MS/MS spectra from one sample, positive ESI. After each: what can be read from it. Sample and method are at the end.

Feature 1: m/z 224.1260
- >50%: 51.0219 [C4H3+ (loss of C8H15NO3)]
- 10-50%: 58.0629 65.0355 77.0380 [C6H5+ (loss of C6H13NO3)] 91.0523 [C7H7+ (loss of C5H11NO3)] 103.0507
- <10%: 58.9587 63.0207 66.0414 76.0309 92.0588
Result: Composition C12H18NO3+; not identified further. A better scan would help confirm this. It comes off at 10 s.

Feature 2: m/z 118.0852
- >50%: 58.0650 [C3H8N+ (loss of C2H4O2)]
- 10-50%: 55.9315 62.0146
Result: Composition C5H12NO2+; not identified further. Class: Carboxylic acids and derivatives. It comes off at 15 s.

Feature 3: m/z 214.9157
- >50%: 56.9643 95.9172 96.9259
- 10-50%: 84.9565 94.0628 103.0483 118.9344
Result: Likely inorganic or metal-containing ion. It comes off at 18 s.

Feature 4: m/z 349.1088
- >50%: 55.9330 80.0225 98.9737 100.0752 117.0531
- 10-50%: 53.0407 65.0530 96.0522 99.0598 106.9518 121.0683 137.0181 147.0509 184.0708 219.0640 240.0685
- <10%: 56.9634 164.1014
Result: Fragments with one fitting formula: 117.0531 C5H9O3+, 80.0225 C3H2N3+. It comes off at 29 s.

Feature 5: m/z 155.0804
- >50%: 55.0524 [C4H7+ (loss of C3H4N2O2)] 55.9347 70.0635 [C4H8N+ (loss of C3H3NO2)]
- 10-50%: 56.0143 [C2H2NO+ (loss of C5H9NO)] 57.0187 63.0167 71.0650 80.0464
Result: Likely formula C7H10N2O2 ([M+H]+, ion C7H11N2O2+). It comes off at 30 s.
Structure candidates for C7H10N2O2 [M+H]+, most likely first: Cyclo-prolylglycine, O=C1NCC(=O)N2CCCC12: 0.18; none of these: 0.82

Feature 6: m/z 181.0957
- >50%: 70.0638 [C4H8N+ (loss of C5H5NO2)]
- 10-50%: 53.0356 55.0516 55.9325 68.0435
- <10%: 56.9621 69.0327 [C4H5O+ (loss of C5H8N2O)] 94.9034 155.8970
Result: Composition C9H13N2O2+; not identified further. A better scan would help confirm this. It comes off at 33 s.

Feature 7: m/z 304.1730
- >50%: 55.0533 [C4H7+]
- 10-50%: 56.0561 58.0659 [C3H8N+]
- <10%: 53.0384 54.0397 55.0167 [C3H3O+] 56.0480 [C3H6N+] 57.0324 [C3H5O+] 67.0534 [C5H7+] 68.0496 [C4H6N+] 68.9626 69.0334 70.0626 72.0395 73.0312 80.0501 82.0628 84.0477 85.0304 91.0507 96.0414 100.0718 110.0932 119.0510 122.0561 124.0647 143.0696 [C7H11O3+ (loss of C7H15NO3)] 259.2771
Result: Best ion formula, uncertain: C14H26NO6+. This spectrum alone may not be enough to confirm it. It comes off at 36 s.

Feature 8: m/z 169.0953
- >50%: 70.0635 [C4H8N+ (loss of C4H5NO2)]
- 10-50%: 51.0224 [C4H3+ (loss of C4H10N2O2)] 55.9335 65.0369 [C5H5+ (loss of C3H8N2O2)] 69.9477 72.9365 77.0352 89.0442 95.9023 115.0371 127.0507 [C5H7N2O2+ (loss of C3H6)]
- <10%: 51.9417 114.0452
Result: Likely formula C8H12N2O2 ([M+H]+, ion C8H13N2O2+). A better scan would help confirm this. It comes off at 37 s.
Structure candidates for C8H14N2O3 [M+H-H2O]+, most likely first: Alanyl-proline, CC(N)C(=O)N1CCCC1C(=O)O: 0.17; none of these: 0.83

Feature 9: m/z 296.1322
- >50%: 120.0419 121.0481 [C4H9O4+ (loss of C8H9N5)]
- 10-50%: 55.0177 [C3H3O+] 65.0365 67.0286 [C3H3N2+] 71.0123 [C3H3O2+] 77.0412 93.0294 94.0386 [C4H4N3+] 108.0450 [C6H6NO+ (loss of C6H12N4O3)] 109.0752 [C6H9N2+ (loss of C6H9N3O4)] 122.0591 [C7H8NO+ (loss of C5H10N4O3)] 135.0625 148.0604 149.0720 [C8H9N2O+ (loss of C4H9N3O3)] 164.0889
- <10%: 66.0330 [C4H4N+] 68.9643 71.0594 [C3H7N2+] 85.0774 93.0592 95.0551 119.0362 133.0493 144.0520 162.0717 165.0962 [C4H13N4O3+ (loss of C8H5NO)] 171.0843
Result: Likely N6,N6-Dimethyladenosine, CN(C)c1ncnc2c1ncn2C1OC(CO)C(O)C1O (C12H17N5O4, [M+H]+). It comes off at 39 s.
Structure candidates for C12H17N5O4 [M+H]+, most likely first: N6,N6-Dimethyladenosine, CN(C)c1ncnc2c1ncn2C1OC(CO)C(O)C1O: 0.74; none of these: 0.26

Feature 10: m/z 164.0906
- >50%: 53.0231 66.0198
- 10-50%: 52.0168 [C3H2N+ (loss of C4H8N4)] 52.0290 53.0027 53.0128 [C2HN2+ (loss of C5H9N3)] 54.0185 56.9406 65.0133 [C3HN2+ (loss of C4H9N3)] 65.0376 67.0264 77.0381 80.0346 82.0497 92.0226 [C4H2N3+ (loss of C3H8N2)] 93.0360 94.0368 120.0370
- <10%: 56.9610 78.0216 81.0342 122.0509
Result: Likely formula C7H9N5 ([M+H]+, ion C7H10N5+). A better scan would help confirm this. It comes off at 40 s.
Structure candidates for C7H9N5 [M+H]+, most likely first: 6-dimethylaminopurine, CN(C)c1ncnc2nc[nH]c12: 0.37; N,N-dimethylpurin-4-amine, CN(C)C12N=CN=CC1=NC=N2: 0.04; none of these: 0.59

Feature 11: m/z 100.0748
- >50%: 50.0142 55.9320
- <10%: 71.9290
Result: Composition C5H10NO+; not identified further. Some main peaks are unassigned, so the spectrum may be mixed. It comes off at 40 s.

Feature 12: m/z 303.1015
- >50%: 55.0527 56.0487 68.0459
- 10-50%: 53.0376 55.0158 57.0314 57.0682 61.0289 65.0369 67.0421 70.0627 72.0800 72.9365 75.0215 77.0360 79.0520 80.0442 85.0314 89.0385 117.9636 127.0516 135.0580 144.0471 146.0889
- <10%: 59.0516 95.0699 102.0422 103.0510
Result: Fragments with one fitting formula: 89.0385 C7H5+, 72.0800 C4H10N+, 61.0289 C2H5O2+, 57.0682 C4H9+, 56.0487 C3H6N+, 55.0527 C4H7+. It comes off at 46 s.

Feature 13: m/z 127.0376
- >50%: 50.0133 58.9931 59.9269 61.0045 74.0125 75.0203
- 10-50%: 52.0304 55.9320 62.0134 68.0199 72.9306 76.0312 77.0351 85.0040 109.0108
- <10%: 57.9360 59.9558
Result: Composition C6H7O3+; not identified further. A better scan would help confirm this. Some main peaks are unassigned, so the spectrum may be mixed. It comes off at 49 s.

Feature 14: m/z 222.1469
- >50%: 58.0644 [C3H8N+ (loss of C10H12O2)]
- 10-50%: 51.0224 [C4H3+ (loss of C9H17NO2)] 77.0385 [C6H5+ (loss of C7H15NO2)] 91.0536 [C7H7+ (loss of C6H13NO2)] 152.0581
- <10%: 50.0156 52.9990 53.0380 [C4H5+ (loss of C9H15NO2)] 53.9484 55.9308 56.0470 56.9638 57.0341 [C3H5O+ (loss of C10H15NO)] 59.0678 65.0392 [C5H5+ (loss of C8H15NO2)] 66.0413 68.0481 [C4H6N+ (loss of C9H14O2)] 79.0555 80.0472 82.0333 87.0203 90.0461 102.0461 104.0467 115.0524 159.0901
Result: Best ion formula, uncertain: C13H20NO2+. It comes off at 51 s.

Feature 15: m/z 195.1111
- >50%: 70.0648 [C4H8N+ (loss of C6H7NO2)]
- 10-50%: 51.9390 53.0372 [C4H5+ (loss of C6H10N2O2)] 56.9402 60.0792 [C3H10N+ (loss of C7H5NO2)] 68.0485 [C4H6N+ (loss of C6H9NO2)] 78.0460 125.0427
- <10%: 98.0561 139.0451 151.0567 155.9040
Result: Best ion formula, uncertain: C10H15N2O2+. It comes off at 53 s.
Structure candidates for C10H14N2O2 [M+H]+, most likely first: O=C1C2CCCN2C(=O)C2CCCN12: 0.35; none of these: 0.65

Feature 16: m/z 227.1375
- >50%: 68.0490 [C4H6N+ (loss of C7H13NO3)]
- 10-50%: 58.0662 [C3H8N+ (loss of C8H11NO3)] 59.0660 127.0529 [C10H7+ (loss of CH12N2O3)]
- <10%: 56.0488 57.0569 64.0153 69.0447 [C3H5N2+ (loss of C8H14O3)] 71.0605 75.0215 76.0188 77.0336 78.0423 81.0529 84.0751 86.0621 89.0357 [C2H5N2O2+ (loss of C9H14O)] 91.0533 96.0819 115.0501 [C4H7N2O2+ (loss of C7H12O)] 117.0527 152.0572 154.0612
Result: [M+H]+ of C11H18N2O3; a weak lead is cyclo(L-Leu-L-4-Hyp), CC(C)CC1NC(=O)C2CC(O)CN2C1=O or something close to it. Class: Carboxylic acids and derivatives. A better scan would help confirm this. It comes off at 56 s.
Structure candidates for C11H18N2O3 [M+H]+, most likely first: cyclo(L-Leu-L-4-Hyp), CC(C)CC1NC(=O)C2CC(O)CN2C1=O: 0.21; CC(C)CC1NC(=O)C2C(O)CCN2C1=O: 0.05; CCC(C)C1NC(=O)C2CC(O)CN2C1=O: 0.04; CCC(C)C1NC(=O)C2C(O)CCN2C1=O: 0.04; none of these: 0.66

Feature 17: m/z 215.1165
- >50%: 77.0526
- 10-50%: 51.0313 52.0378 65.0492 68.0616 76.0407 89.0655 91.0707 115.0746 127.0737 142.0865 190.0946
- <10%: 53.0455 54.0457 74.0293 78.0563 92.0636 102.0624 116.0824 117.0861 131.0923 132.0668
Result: Best ion formula, uncertain: C13H15N2O+. A better scan would help confirm this. Some main peaks are unassigned, so the spectrum may be mixed. It comes off at 60 s.

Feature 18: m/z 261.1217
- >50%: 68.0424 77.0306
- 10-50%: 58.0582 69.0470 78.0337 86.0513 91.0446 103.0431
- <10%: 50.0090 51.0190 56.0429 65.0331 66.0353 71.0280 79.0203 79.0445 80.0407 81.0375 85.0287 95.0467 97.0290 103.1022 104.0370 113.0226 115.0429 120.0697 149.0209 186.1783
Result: Best ion formula, uncertain: C14H17N2O3+. A better scan would help confirm this. Some main peaks are unassigned, so the spectrum may be mixed. It comes off at 62 s.

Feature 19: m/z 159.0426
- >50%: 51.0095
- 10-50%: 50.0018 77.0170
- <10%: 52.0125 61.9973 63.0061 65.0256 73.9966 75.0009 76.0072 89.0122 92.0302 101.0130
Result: Composition C10H7O2+; not identified further. A better scan would help confirm this. Some main peaks are unassigned, so the spectrum may be mixed. It comes off at 63 s.

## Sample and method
Source: Antarctic bacteria
Mass spectrometer: Agilent QTOF
Medium: CGA
Data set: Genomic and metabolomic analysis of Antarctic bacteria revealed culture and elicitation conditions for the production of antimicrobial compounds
